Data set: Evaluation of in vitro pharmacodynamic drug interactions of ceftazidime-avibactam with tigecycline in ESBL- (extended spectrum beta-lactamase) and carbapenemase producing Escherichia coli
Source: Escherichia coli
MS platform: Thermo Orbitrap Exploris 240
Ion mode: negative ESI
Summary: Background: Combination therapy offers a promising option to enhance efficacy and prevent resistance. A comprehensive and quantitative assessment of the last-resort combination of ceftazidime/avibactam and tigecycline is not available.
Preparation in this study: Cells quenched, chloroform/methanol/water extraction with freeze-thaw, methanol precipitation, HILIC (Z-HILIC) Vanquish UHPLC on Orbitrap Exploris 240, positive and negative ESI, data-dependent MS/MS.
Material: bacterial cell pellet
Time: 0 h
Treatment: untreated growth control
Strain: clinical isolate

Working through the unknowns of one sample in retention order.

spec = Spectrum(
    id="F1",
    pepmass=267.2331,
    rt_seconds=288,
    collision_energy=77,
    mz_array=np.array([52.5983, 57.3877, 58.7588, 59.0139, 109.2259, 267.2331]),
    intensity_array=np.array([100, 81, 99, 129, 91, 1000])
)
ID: Ion formula probably C17H31O2-. This scan alone may not settle the call.

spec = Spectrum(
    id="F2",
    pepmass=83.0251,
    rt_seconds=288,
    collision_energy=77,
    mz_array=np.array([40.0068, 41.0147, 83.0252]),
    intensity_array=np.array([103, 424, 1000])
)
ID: C3H3N2O-; most likely C3H4N2O as [M-H]-. No structure assigned.
Structure candidates for C3H4N2O [M-H]-, most likely first: N-cyanoacetamide, CC(=O)NC#N (0.45); something else (0.55)

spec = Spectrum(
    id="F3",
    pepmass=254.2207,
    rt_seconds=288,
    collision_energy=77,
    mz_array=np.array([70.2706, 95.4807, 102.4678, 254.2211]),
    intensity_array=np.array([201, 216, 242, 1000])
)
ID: Composition C16H29O2-; not identified further. The selected precursor is its M+1 isotope peak.

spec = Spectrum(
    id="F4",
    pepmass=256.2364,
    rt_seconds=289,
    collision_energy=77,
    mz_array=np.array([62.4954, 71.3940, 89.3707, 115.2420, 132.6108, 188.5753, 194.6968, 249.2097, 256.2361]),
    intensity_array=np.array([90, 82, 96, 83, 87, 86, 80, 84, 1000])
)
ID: Ion formula probably C16H31O2-. The selected precursor is its M+1 isotope peak.

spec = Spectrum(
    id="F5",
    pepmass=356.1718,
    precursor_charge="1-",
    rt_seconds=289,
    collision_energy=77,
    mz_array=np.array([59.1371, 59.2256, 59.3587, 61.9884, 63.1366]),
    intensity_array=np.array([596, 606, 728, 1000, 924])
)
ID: Ion formula probably C17H26NO7-. This scan alone may not settle the call. Some main peaks are unassigned, so the spectrum may be mixed.

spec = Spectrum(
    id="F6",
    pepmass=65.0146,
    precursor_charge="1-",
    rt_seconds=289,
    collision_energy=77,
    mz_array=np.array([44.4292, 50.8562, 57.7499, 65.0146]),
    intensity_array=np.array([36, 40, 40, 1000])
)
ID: Ion formula probably C3HN2-. This scan alone may not settle the call.

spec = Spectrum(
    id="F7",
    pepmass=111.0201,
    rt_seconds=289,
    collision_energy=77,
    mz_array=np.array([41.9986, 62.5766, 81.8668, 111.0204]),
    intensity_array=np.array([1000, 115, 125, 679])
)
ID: Composition C4H3N2O2-; not identified further. This scan alone may not settle the call.
Peak formulas, by exact mass: m/z 111.0204 precursor; m/z 41.9986 CNO- (C3H3NO lost)

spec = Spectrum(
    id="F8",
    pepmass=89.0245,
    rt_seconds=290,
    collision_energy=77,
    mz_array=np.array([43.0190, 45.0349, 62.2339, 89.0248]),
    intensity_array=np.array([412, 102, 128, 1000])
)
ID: Composition C3H5O3-; not identified further. This scan alone may not settle the call.
Peak formulas, by exact mass: m/z 89.0248 precursor; m/z 45.0349 C2H5O- (CO2 lost); m/z 43.0190 C2H3O- (CH2O2 lost)

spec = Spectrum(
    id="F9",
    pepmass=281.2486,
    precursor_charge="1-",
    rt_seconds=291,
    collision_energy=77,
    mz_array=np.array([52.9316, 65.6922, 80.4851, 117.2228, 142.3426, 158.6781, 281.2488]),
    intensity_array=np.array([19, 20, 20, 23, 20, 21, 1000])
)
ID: Composition C18H33O2-; not identified further. This scan alone may not settle the call.

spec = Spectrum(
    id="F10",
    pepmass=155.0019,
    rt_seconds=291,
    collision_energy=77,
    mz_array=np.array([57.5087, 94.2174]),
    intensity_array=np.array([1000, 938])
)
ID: Ion formula probably C3H7O5S-. This scan alone may not settle the call. Some main peaks are unassigned, so the spectrum may be mixed.

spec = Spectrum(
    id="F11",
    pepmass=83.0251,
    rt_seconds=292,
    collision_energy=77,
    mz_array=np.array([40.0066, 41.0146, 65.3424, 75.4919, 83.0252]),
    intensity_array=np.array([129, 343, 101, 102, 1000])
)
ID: C3H3N2O-; most likely C3H4N2O as [M-H]-. No structure assigned.
Structure candidates for C3H4N2O [M-H]-, most likely first: N-cyanoacetamide, CC(=O)NC#N (0.21); 5-methyl-1,2,4-oxadiazole, Cc1ncno1 (0.04); something else (0.75)

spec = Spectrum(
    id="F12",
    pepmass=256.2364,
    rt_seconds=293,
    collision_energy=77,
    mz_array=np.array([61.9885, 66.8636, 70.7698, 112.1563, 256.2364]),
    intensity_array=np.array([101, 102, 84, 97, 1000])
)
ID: Composition C16H31O2-; not identified further. The selected precursor is its M+1 isotope peak.

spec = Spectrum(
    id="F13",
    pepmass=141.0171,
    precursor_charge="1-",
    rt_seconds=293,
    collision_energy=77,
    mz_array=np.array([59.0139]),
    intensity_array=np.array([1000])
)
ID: Ion formula probably C4H6NaO4-. This ion alone may not settle the call.
Peak formulas, by exact mass: m/z 59.0139 C2H3O2- (C2H3NaO2 lost)

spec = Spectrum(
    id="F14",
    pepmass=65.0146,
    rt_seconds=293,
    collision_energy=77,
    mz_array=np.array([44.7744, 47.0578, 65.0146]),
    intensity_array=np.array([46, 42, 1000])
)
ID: Ion formula probably C3HN2-. This scan alone may not settle the call.

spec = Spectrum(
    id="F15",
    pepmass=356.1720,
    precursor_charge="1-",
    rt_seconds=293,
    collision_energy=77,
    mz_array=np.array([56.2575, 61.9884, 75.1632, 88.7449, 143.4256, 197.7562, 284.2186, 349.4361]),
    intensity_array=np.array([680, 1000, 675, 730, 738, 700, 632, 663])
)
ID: Ion formula probably C17H26NO7-. This scan alone may not settle the call. Some main peaks are unassigned, so the spectrum may be mixed.

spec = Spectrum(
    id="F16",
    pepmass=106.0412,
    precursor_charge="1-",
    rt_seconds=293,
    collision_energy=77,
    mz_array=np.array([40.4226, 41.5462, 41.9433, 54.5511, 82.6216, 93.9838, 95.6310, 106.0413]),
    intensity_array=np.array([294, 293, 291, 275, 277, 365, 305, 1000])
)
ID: Composition C5H4N3-; not identified further. This scan alone may not settle the call. Some main peaks are unassigned, so the spectrum may be mixed.

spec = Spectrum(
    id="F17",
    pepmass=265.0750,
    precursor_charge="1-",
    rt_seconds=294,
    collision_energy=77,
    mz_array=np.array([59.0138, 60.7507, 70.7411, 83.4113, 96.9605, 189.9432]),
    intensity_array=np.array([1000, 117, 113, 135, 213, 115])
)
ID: C10H17O6S-; most likely C10H18O6S as [M-H]-. No structure assigned. This scan alone may not settle the call.
Peak formulas, by exact mass: m/z 96.9605 HO4S-; m/z 59.0138 C2H3O2-

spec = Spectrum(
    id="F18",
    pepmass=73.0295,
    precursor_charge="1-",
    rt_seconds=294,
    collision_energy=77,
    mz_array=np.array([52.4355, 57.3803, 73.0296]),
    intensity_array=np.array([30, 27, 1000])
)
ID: Ion formula probably C3H5O2-. This scan alone may not settle the call.

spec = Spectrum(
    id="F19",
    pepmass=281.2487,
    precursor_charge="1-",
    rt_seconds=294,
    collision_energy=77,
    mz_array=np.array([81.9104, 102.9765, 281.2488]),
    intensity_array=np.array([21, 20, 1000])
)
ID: Ion formula probably C18H33O2-. This scan alone may not settle the call.

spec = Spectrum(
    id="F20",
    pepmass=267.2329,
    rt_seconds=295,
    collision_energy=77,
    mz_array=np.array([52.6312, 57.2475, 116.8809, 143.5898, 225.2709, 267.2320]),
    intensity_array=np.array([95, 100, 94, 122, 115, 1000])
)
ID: Ion formula probably C17H31O2-. This scan alone may not settle the call.

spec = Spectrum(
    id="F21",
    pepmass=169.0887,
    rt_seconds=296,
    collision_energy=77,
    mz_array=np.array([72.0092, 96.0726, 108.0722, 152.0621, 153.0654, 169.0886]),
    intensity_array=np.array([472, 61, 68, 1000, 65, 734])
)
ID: Neutral losses: NH3 to 152.0621. Formula: undetermined. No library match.

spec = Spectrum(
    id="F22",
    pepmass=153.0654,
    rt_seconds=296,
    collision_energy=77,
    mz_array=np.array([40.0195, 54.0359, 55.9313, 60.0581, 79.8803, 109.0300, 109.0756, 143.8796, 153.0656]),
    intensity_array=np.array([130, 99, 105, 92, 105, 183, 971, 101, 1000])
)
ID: Neutral losses: CO2 to 109.0756. Formula: undetermined. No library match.

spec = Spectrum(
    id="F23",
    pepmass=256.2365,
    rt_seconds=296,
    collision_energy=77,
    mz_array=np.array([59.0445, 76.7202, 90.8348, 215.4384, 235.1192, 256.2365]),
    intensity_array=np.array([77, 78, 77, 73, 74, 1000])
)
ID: Ion formula probably C16H31O2-. The selected precursor is its M+1 isotope peak.

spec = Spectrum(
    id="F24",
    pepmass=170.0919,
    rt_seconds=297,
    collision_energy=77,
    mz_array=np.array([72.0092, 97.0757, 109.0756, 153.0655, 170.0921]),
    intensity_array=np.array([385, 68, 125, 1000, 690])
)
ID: Neutral losses: NH3 to 153.0655. Formula: undetermined. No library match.

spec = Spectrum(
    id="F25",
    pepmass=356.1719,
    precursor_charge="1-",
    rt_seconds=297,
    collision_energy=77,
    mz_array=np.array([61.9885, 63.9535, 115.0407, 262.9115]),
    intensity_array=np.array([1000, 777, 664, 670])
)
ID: Ion formula probably C17H26NO7-. This scan alone may not settle the call.
Peak formulas, by exact mass: m/z 115.0407 C5H7O3-
